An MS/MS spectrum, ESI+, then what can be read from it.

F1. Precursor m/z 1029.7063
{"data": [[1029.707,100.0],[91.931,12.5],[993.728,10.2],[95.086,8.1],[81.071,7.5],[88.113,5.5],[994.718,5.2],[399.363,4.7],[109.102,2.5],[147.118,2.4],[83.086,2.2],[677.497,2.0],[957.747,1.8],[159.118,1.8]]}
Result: Small ions: 147.118 C11H15+, 109.102 C8H13+, 95.086 C7H11+, 88.113 C5H14N+, 81.071 C6H9+. Observed at 15.5 min.

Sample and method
Source: Homo sapiens
MS platform: Q-Exactive
Preparation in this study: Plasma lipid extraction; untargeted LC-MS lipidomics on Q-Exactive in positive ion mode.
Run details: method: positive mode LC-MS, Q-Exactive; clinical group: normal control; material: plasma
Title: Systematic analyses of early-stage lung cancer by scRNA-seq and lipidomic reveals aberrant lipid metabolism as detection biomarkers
